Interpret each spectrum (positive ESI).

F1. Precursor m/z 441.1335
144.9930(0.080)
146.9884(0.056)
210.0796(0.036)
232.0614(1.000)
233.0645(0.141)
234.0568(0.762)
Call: Tentative composition C14H30N2NaO8S2+. Confidence 0.86. Retention 1.3 min.
Peak assignments: 144.9930 C3H6NaO3S+

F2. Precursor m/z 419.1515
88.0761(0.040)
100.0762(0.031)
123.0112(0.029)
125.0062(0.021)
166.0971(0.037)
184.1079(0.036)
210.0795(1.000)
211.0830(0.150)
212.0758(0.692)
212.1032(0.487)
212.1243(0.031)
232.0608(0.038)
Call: Ion formula C14H31N2O8S2+; adduct and structure open. Retention 1.5 min.

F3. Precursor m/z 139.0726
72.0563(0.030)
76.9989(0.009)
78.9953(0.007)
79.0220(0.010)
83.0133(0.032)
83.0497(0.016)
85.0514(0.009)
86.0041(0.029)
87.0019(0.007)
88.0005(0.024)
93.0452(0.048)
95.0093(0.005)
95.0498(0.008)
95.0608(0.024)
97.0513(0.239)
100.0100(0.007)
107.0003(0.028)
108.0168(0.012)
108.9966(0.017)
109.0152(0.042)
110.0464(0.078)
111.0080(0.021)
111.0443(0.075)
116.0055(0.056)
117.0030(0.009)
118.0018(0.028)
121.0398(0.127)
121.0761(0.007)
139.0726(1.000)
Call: Ion formula C4H7N6+; adduct and structure open. Possibly formed in the source. Retention 1.6 min.

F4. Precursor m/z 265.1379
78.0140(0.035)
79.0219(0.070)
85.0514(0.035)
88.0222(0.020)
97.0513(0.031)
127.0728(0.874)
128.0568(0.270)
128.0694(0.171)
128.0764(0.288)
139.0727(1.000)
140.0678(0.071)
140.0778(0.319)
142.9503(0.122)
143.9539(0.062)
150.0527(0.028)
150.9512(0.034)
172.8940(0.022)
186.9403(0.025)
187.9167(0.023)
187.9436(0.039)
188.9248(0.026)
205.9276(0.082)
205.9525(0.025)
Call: [M+H]+ of C7H12N12; best candidate, uncertain: Nc1nc(N)nc(NCNc2nc(N)nc(N)n2)n1. Confidence 0.63. Retention 1.7 min.
Possible structures for C7H12N12 [M+H]+ (probability): Nc1nc(N)nc(NCNc2nc(N)nc(N)n2)n1 0.63 | something else 0.37

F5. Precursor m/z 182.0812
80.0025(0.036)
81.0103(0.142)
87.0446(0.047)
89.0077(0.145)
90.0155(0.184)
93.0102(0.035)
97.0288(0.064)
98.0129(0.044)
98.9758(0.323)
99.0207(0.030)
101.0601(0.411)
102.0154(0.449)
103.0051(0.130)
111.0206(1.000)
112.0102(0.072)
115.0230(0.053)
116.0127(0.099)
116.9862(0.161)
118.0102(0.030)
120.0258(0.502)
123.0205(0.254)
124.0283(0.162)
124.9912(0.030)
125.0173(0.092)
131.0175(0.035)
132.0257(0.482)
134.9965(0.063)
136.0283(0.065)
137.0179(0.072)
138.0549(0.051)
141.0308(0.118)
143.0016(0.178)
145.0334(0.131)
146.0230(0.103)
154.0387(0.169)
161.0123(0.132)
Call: Ion formula C9H12NO3+; adduct and structure open. This scan alone may not settle the call. Some main peaks are unassigned, so the spectrum may be mixed. Retention 1.8 min.

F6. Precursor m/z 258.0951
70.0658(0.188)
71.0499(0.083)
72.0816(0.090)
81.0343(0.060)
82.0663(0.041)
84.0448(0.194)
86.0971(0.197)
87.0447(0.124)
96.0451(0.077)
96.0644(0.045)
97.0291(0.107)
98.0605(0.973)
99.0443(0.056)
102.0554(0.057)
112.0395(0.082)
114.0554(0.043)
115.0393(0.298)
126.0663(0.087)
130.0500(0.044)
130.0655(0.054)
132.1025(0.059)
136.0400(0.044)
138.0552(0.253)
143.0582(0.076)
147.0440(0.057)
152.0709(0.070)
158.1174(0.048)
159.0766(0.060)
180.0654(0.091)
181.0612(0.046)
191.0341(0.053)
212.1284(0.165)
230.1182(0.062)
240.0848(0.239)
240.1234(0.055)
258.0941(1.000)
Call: [M+Na]+ of C9H17NO6, probably Methyl 2-acetamido-2-deoxy-glucopyranoside, COC1OC(CO)C(O)C(O)C1NC(C)=O. This scan alone may not settle the call. Confidence 0.72. Retention 1.9 min.
Peak assignments: 258.0941 C9H17NNaO6+ (precursor) | 240.0848 C9H15NNaO5+ | 180.0654 C9H10NO3+ | 152.0709 C8H10NO2+ | 138.0552 C7H8NO2+ | 136.0400 C7H6NO2+ | 132.1025 C6H14NO2+ | 130.0655 C9H8N+ | 130.0500 C5H8NO3+ | 115.0393 C5H7O3+ | 114.0554 C5H8NO2+ | 112.0395 C5H6NO2+ | 102.0554 C4H8NO2+ | 99.0443 C5H7O2+ | 98.0605 C5H8NO+ | 97.0291 C5H5O2+ | 96.0451 C5H6NO+ | 87.0447 C4H7O2+ | 86.0971 C5H12N+ | 84.0448 C4H6NO+ | 82.0663 C5H8N+ | 81.0343 C5H5O+ | 72.0816 C4H10N+ | 71.0499 C4H7O+ | 70.0658 C4H8N+
Possible structures for C9H17NO6 [M+Na]+ (probability): Methyl 2-acetamido-2-deoxy-glucopyranoside, COC1OC(CO)C(O)C(O)C1NC(C)=O 0.72 | something else 0.28

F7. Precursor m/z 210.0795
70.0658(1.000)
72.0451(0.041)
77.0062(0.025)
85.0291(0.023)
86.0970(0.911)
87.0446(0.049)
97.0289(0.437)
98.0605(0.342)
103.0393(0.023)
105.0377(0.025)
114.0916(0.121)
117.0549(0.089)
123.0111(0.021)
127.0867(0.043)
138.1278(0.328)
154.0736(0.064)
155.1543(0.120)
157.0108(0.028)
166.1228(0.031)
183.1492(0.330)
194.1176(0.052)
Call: Tentative composition C7H16NO4S+. Confidence 0.53. Retention 2.0 min.
Peak assignments: 117.0549 C5H9O3+ | 114.0916 C6H12NO+ | 98.0605 C5H8NO+ | 97.0289 C5H5O2+ | 87.0446 C4H7O2+ | 86.0970 C5H12N+ | 72.0451 C3H6NO+ | 70.0658 C4H8N+
Possible structures for C7H15NO4S [M+H]+ (probability): 3[N-Morpholino]propane sulfonic acid, O=S(=O)(O)CCCN1CCOCC1 0.18 | something else 0.82

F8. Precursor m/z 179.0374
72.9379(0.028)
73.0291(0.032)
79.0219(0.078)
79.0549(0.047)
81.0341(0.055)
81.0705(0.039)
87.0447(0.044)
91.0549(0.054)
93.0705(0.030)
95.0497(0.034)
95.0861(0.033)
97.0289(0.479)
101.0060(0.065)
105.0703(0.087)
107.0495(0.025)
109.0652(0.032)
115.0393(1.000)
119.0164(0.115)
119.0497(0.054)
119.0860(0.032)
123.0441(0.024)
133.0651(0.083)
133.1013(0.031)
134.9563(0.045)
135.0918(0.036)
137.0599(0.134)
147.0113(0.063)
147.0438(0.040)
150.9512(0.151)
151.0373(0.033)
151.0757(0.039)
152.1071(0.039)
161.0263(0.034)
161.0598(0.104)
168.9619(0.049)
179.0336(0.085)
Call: C6H11O4S+; most likely C6H10O4S as [M+H]+. No structure assigned. Confidence 0.83. Retention 2.1 min.
Peak assignments: 147.0113 C5H7O3S+ | 119.0164 C4H7O2S+ | 115.0393 C5H7O3+ | 101.0060 C4H5OS+ | 97.0289 C5H5O2+ | 87.0447 C4H7O2+ | 81.0341 C5H5O+ | 79.0549 C6H7+ | 79.0219 C2H7OS+

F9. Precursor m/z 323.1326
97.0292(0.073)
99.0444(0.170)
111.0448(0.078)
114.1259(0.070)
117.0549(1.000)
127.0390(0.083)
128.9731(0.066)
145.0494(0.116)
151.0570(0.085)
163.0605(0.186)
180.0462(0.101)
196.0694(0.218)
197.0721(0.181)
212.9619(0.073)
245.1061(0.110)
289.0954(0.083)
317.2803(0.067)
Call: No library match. Formula: undetermined. Low-mass fragments fit 163.0605 C6H11O5+, 127.0390 C6H7O3+, 117.0549 C5H9O3+, 111.0448 C6H7O2+, 99.0444 C5H7O2+. Often a marker: 163.0605 (hexose oxonium); isomers are possible. Retention 2.2 min.

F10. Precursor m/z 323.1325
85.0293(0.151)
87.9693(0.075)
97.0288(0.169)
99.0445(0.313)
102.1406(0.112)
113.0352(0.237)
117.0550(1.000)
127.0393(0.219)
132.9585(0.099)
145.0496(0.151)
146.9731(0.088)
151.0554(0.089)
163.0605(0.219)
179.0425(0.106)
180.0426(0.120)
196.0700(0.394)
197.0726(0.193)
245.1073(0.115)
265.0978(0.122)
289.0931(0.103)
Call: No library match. Formula: undetermined. Low-mass fragments fit 163.0605 C6H11O5+, 145.0496 C6H9O4+, 127.0393 C6H7O3+, 117.0550 C5H9O3+, 113.0352 C4H5N2O2+, 99.0445 C5H7O2+, 97.0288 C5H5O2+. Often a marker: 163.0605 (hexose oxonium); isomers are possible. Retention 2.2 min.

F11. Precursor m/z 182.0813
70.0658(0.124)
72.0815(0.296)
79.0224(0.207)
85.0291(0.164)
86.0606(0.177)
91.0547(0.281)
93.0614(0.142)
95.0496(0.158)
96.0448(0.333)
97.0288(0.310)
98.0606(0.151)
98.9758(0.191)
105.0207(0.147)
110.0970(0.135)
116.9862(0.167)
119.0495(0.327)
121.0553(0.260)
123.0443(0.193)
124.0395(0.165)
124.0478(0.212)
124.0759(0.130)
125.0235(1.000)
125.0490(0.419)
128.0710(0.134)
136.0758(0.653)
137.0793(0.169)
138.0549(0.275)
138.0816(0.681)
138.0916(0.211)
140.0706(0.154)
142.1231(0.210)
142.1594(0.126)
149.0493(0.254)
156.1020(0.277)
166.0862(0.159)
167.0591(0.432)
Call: C9H12NO3+; most likely C9H11NO3 as [M+H]+. No structure assigned. Confidence 0.78. Retention 2.2 min.
Peak assignments: 167.0591 C8H9NO3+• | 140.0706 C7H10NO2+ | 138.0916 C8H12NO+ | 138.0549 C7H8NO2+ | 136.0758 C8H10NO+ | 128.0710 C6H10NO2+ | 125.0235 C6H5O3+ | 124.0759 C7H10NO+ | 124.0395 C6H6NO2+ | 123.0443 C7H7O2+ | 119.0495 C8H7O+ | 110.0970 C7H12N+ | 98.0606 C5H8NO+ | 97.0288 C5H5O2+ | 96.0448 C5H6NO+ | 95.0496 C6H7O+ | 91.0547 C7H7+ | 86.0606 C4H8NO+ | 85.0291 C4H5O2+ | 70.0658 C4H8N+

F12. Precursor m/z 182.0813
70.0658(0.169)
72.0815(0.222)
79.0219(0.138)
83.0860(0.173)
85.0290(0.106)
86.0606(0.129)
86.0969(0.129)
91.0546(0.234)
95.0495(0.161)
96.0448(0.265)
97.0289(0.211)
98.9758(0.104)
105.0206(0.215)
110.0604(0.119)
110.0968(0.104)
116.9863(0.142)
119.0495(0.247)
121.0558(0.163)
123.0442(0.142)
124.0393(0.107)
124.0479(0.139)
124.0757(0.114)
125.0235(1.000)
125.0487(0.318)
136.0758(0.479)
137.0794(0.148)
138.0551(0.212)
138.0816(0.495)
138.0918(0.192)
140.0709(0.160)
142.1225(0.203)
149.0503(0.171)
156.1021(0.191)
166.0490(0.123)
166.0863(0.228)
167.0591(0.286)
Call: C9H12NO3+; most likely C9H11NO3 as [M+H]+. No structure assigned. Confidence 0.78. Retention 2.2 min.
Peak assignments: 140.0709 C7H10NO2+ | 138.0918 C8H12NO+ | 138.0551 C7H8NO2+ | 136.0758 C8H10NO+ | 125.0235 C6H5O3+ | 124.0757 C7H10NO+ | 124.0393 C6H6NO2+ | 123.0442 C7H7O2+ | 119.0495 C8H7O+ | 110.0968 C7H12N+ | 110.0604 C6H8NO+ | 97.0289 C5H5O2+ | 96.0448 C5H6NO+ | 95.0495 C6H7O+ | 91.0546 C7H7+ | 86.0606 C4H8NO+ | 85.0290 C4H5O2+ | 83.0860 C6H11+ | 70.0658 C4H8N+

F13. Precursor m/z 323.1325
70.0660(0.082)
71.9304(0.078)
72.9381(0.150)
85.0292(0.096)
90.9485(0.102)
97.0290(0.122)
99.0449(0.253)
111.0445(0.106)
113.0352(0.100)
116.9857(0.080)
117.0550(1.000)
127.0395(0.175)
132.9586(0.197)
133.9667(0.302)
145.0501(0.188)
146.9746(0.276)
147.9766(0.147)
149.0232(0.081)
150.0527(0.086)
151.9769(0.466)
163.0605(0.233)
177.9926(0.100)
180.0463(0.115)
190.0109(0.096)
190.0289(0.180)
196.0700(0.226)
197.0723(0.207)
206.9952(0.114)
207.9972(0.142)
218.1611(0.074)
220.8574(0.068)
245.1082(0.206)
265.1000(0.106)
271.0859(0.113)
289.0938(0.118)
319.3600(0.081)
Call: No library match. Formula: undetermined. Low-mass fragments fit 163.0605 C6H11O5+, 145.0501 C6H9O4+, 127.0395 C6H7O3+, 117.0550 C5H9O3+, 113.0352 C4H5N2O2+, 111.0445 C6H7O2+, 97.0290 C5H5O2+. Often a marker: 163.0605 (hexose oxonium); isomers are possible. Retention 2.2 min.

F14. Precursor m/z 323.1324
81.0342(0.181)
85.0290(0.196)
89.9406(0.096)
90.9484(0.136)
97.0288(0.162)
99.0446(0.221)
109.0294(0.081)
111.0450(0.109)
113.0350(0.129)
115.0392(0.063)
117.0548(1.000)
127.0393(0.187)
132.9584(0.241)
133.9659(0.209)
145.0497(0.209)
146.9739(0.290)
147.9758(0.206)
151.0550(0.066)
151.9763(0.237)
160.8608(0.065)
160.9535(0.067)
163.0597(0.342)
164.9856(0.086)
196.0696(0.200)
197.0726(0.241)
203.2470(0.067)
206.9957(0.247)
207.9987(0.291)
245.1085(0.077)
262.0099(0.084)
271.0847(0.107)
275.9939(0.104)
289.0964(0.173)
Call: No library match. Formula: undetermined. Low-mass fragments fit 151.0550 C12H7+, 145.0497 C6H9O4+, 127.0393 C6H7O3+, 117.0548 C5H9O3+, 115.0392 C5H7O3+, 113.0350 C4H5N2O2+, 99.0446 C5H7O2+, 97.0288 C5H5O2+, 85.0290 C4H5O2+. Retention 2.3 min.

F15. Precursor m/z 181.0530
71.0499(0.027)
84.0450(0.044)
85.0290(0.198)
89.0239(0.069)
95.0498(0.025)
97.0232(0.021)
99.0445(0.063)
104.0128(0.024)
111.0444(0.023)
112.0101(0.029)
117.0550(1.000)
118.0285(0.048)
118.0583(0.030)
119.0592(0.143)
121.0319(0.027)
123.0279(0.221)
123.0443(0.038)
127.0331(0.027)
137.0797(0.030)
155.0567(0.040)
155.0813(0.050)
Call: Tentative composition C6H13O4S+. Confidence 0.65. Retention 2.6 min.
Peak assignments: 117.0550 C5H9O3+ | 99.0445 C5H7O2+ | 89.0239 C3H5O3+ | 85.0290 C4H5O2+

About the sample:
Species named by the depositors: Streptomyces
MS platform: Q Exactive
Extract: methanol
Genotype: wild type
Data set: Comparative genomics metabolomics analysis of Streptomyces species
